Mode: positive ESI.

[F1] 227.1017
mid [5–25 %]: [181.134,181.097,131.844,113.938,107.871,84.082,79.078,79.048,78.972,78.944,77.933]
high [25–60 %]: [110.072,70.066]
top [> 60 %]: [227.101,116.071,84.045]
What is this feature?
Low-mass fragments fit 116.071 C5H10NO2+, 84.082 C5H10N+, 84.045 C4H6NO+, 70.066 C4H8N+. Often a marker: 84.082 (lysine or pipecolate immonium), 84.045 (glutamate or glutamine fragment), 70.066 (proline immonium); isomers are possible. No formula scored well. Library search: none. The spectrum may be mixed. Eluted at 514 s.

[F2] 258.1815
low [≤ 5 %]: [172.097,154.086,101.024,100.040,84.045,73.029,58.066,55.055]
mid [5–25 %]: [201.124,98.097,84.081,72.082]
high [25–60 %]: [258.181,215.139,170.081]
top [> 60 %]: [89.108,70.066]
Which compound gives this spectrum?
Ion formula probably C12H24N3O3+. Eluted at 521 s.
Peak formulas, by exact mass: 70.066 C4H8N+ | 72.082 C4H10N+ | 84.081 C5H10N+ | 89.108 C4H13N2+ | 98.097 C6H12N+ | 170.081 C8H12NO3+ | 201.124 C9H17N2O3+ | 215.139 C10H19N2O3+ | 258.181 C12H24N3O3+ precursor

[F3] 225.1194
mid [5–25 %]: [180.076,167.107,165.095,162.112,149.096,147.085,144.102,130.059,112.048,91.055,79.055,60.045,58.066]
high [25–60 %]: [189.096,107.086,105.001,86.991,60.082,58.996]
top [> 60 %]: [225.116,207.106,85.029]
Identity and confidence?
Low-mass fragments fit 60.082 C3H10N+, 60.045 C2H6NO+, 58.066 C3H8N+. No formula scored well. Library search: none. Eluted at 527 s.

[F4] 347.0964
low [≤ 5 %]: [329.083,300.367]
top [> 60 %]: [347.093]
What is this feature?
Ion C12H20NaO10+, likely [M+Na]+ of C12H20O10; structure open. Another ion of the same compound would help confirm this. Eluted at 533 s.
Peak formulas, by exact mass: 329.083 C12H18NaO9+ | 347.093 C12H20NaO10+ precursor

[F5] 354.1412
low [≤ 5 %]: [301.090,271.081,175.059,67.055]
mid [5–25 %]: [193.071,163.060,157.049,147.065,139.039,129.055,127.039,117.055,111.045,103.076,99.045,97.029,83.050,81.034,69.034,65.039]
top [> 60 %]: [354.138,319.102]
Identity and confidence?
Low-mass fragments fit 117.055 C5H9O3+, 111.045 C6H7O2+, 83.050 C5H7O+, 81.034 C5H5O+, 69.034 C4H5O+, 65.039 C5H5+. No formula scored well. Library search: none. The spectrum may be mixed. Eluted at 544 s.

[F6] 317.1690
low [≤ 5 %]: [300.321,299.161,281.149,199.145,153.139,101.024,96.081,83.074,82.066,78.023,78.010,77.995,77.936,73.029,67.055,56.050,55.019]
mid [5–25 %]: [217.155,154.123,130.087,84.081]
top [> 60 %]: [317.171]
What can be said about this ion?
Low-mass fragments fit 153.139 C9H17N2+, 84.081 C5H10N+, 73.029 C3H5O2+, 67.055 C5H7+, 56.050 C3H6N+. Often a marker: 84.081 (lysine or pipecolate immonium); isomers are possible. Tentative formulas, best first: C14H25N2O6+ (91% of fragment height). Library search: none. Eluted at 552 s.

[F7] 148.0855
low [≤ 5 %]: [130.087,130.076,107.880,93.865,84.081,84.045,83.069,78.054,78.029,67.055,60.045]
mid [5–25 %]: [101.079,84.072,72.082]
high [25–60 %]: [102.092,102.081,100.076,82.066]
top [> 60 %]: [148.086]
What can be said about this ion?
Precursor loses CH2O2 to 102.081. Low-mass fragments fit 100.076 C5H10NO+, 84.081 C5H10N+, 82.066 C5H8N+, 72.082 C4H10N+. No formula scored well. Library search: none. The spectrum may be mixed. Eluted at 554 s.

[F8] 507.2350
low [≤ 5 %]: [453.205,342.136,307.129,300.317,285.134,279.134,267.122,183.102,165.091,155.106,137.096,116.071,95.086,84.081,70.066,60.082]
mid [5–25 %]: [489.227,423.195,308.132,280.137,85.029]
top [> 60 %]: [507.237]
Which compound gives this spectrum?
Precursor loses H2O to 489.227, 3 H2O to 453.205. Low-mass fragments fit 116.071 C5H10NO2+, 95.086 C7H11+, 85.029 C4H5O2+, 84.081 C5H10N+, 70.066 C4H8N+, 60.082 C3H10N+. Often a marker: 85.029 (the acylcarnitine marker), 84.081 (lysine or pipecolate immonium), 70.066 (proline immonium); isomers are possible. Tentative formulas, best first: C26H39N2O4S2+ (96% of fragment height). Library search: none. Eluted at 559 s.

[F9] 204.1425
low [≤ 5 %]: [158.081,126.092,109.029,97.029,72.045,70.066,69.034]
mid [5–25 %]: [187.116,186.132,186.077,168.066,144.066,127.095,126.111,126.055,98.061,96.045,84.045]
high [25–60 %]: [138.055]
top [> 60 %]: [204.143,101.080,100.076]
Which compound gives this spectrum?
Composition C9H19N2O3+; not identified further. What was isolated is the M+1 isotope of that ion. Eluted at 565 s.

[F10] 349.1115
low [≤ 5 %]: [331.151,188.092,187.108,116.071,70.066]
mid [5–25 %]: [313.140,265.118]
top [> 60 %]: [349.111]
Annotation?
Low-mass fragments fit 116.071 C5H10NO2+, 70.066 C4H8N+. Often a marker: 70.066 (proline immonium); isomers are possible. No formula scored well. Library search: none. Eluted at 567 s.

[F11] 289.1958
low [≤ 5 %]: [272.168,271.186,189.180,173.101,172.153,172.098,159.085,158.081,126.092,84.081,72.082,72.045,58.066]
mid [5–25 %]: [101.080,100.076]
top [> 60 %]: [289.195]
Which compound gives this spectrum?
[M+H]+ of C13H25N3O4; best candidate, uncertain: N1-acetyl,N8-succinylspermidine, CC(=O)NCCCNCCCCNC(=O)CCC(=O)O. What was isolated is the M+1 isotope of that ion. Eluted at 574 s.

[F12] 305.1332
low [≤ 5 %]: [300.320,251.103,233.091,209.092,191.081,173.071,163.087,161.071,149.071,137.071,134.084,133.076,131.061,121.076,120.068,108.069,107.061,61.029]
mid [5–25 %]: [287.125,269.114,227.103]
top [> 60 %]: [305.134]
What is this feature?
[M+H]+ of C12H20N2O7; probably Deoxyfructosazine, OCC(O)C(O)Cc1cnc(C(O)C(O)C(O)CO)cn1 or a near isomer. Class: Diazines. Eluted at 579 s.
Peak formulas, by exact mass: 61.029 C2H5O2+ | 107.061 C6H7N2+ | 108.069 C6H8N2+• | 120.068 C7H8N2+• | 121.076 C7H9N2+ | 131.061 C8H7N2+ | 133.076 C8H9N2+ | 134.084 C8H10N2+• | 137.071 C7H9N2O+ | 149.071 C8H9N2O+ | 161.071 C9H9N2O+ | 163.087 C9H11N2O+ | 173.071 C10H9N2O+ | 191.081 C10H11N2O2+ | 209.092 C10H13N2O3+ | 227.103 C10H15N2O4+ | 233.091 C12H13N2O3+ | 251.103 C12H15N2O4+ | 269.114 C12H17N2O5+ | 287.125 C12H19N2O6+ | 305.134 C12H21N2O7+ precursor
Chance of each structure for C12H20N2O7 [M+H]+: Deoxyfructosazine, OCC(O)C(O)Cc1cnc(C(O)C(O)C(O)CO)cn1, p=0.21 | OCC(O)C(O)Cc1cncc(C(O)C(O)C(O)CO)n1, p=0.14 | not listed, p=0.65

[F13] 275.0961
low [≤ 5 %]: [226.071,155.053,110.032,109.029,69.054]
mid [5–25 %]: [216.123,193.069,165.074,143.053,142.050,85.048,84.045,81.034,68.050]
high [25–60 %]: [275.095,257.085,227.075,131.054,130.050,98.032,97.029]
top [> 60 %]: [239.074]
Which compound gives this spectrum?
Ion formula probably C11H16NO7+. What was isolated is the M+1 isotope of that ion. Eluted at 580 s.

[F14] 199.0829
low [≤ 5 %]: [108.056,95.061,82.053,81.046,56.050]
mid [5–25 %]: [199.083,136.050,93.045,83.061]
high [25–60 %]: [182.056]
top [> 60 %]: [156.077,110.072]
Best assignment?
Likely 2-(carbamoylamino)-3-(1H-imidazol-5-yl)propanoic acid, NC(=O)NC(Cc1cnc[nH]1)C(=O)O (C7H10N4O3, [M+H]+). Class: Carboxylic acids and derivatives. Eluted at 588 s.
Peak formulas, by exact mass: 83.061 C4H7N2+ | 93.045 C5H5N2+ | 95.061 C5H7N2+ | 110.072 C5H8N3+ histidine immonium | 136.050 C6H6N3O+ | 156.077 C6H10N3O2+ | 182.056 C7H8N3O3+ | 199.083 C7H11N4O3+ precursor
Chance of each structure for C7H10N4O3 [M+H]+: 2-(carbamoylamino)-3-(1H-imidazol-5-yl)propanoic acid, NC(=O)NC(Cc1cnc[nH]1)C(=O)O, p=0.73 | not listed, p=0.27

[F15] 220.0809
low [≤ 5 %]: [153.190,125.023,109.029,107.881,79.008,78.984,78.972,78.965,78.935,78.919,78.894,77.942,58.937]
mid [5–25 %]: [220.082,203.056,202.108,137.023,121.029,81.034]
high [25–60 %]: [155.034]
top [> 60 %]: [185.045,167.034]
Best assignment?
Ion C8H14NO6+, likely [M+NH4]+ of C8H10O6; structure open. Eluted at 601 s.
Peak formulas, by exact mass: 81.034 C5H5O+ | 109.029 C6H5O2+ | 121.029 C7H5O2+ | 137.023 C7H5O3+ | 155.034 C7H7O4+ | 167.034 C8H7O4+ | 185.045 C8H9O5+ | 203.056 C8H11O6+ | 220.082 C8H14NO6+ precursor
Chance of each structure for C8H10O6 [M+NH4]+: 5-(1,2,3-trihydroxypropyl)furan-2-carboxylic acid, O=C(O)c1ccc(C(O)C(O)CO)o1, p=0.48 | 6-(1,2-dihydroxyethyl)oxepane-3,4,5-trione, O=C1COCC(C(O)CO)C(=O)C1=O, p=0.10 | O=C1C=C2C(O)C(CO)OC(O)C2O1, p=0.06 | not listed, p=0.36

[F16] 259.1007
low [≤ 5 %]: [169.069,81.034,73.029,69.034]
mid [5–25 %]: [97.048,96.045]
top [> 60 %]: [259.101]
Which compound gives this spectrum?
Precursor loses C6H10O5 to 97.048. Low-mass fragments fit 69.034 C4H5O+. No formula scored well. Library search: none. Eluted at 614 s.

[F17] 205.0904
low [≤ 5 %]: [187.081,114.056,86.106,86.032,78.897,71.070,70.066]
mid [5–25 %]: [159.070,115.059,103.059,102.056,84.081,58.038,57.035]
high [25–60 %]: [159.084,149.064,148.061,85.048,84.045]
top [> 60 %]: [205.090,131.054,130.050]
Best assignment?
Precursor loses CH2O2 to 159.084. Low-mass fragments fit 57.035 C3H5O+. No formula scored well. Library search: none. Eluted at 616 s.

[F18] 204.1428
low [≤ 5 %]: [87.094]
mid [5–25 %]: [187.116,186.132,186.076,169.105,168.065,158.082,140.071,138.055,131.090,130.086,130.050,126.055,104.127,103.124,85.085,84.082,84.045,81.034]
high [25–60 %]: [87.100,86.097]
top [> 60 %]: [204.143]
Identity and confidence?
Precursor loses NH3 to 187.116, H2O to 186.132, H2O + NH3 to 169.105. Low-mass fragments fit 86.097 C5H12N+, 84.082 C5H10N+. Often a marker: 86.097 (leucine or isoleucine immonium), 84.082 (lysine or pipecolate immonium); isomers are possible. No formula scored well. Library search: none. Eluted at 644 s.

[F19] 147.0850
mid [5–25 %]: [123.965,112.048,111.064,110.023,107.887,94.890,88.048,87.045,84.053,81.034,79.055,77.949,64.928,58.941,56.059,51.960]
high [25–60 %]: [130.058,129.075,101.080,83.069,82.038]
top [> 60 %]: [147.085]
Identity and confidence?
Ion formula probably C6H12NO3+. What was isolated is the M+1 isotope of that ion. Eluted at 652 s.

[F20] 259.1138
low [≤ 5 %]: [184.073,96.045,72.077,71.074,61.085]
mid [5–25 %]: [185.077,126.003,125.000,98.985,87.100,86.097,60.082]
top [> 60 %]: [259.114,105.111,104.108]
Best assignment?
Composition C8H21NO6P+; not identified further. What was isolated is the M+1 isotope of that ion. Eluted at 658 s.

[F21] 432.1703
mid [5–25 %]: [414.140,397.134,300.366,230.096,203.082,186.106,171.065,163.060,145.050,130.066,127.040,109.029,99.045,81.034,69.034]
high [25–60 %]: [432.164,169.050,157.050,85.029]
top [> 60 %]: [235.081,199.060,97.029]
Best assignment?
Precursor loses H2O + NH3 to 397.134. Low-mass fragments fit 130.066 C9H8N+, 127.040 C6H7O3+, 109.029 C6H5O2+, 99.045 C5H7O2+, 97.029 C5H5O2+, 85.029 C4H5O2+, 81.034 C5H5O+, 69.034 C4H5O+. Tentative formulas, best first: C19H30NO8S+ (89% of fragment height). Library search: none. Eluted at 681 s.

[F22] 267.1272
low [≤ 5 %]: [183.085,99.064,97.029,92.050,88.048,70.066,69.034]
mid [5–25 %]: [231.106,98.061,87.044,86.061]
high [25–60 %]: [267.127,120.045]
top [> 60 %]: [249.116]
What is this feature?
Precursor loses H2O to 249.116, 2 H2O to 231.106. Low-mass fragments fit 98.061 C5H8NO+, 87.044 C4H7O2+, 86.061 C4H8NO+. Tentative formulas, best first: C12H19N4OS+ (66% of fragment height); C14H20ClN2O+ (60% of fragment height). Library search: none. Eluted at 690 s.

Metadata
Organism or sample type: Homo sapiens
MS platform: Thermo Q Exactive HF hybrid Orbitrap
Study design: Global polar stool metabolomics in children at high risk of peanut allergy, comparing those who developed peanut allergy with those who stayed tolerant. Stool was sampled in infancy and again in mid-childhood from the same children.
This injection: time: infancy; material: feces; clinical group: peanut allergic; chromatography: HILIC; SeQuant ZIC-pHILIC (150 x 2.1 mm,5um); allergic infant: Allergic infant
Dataset: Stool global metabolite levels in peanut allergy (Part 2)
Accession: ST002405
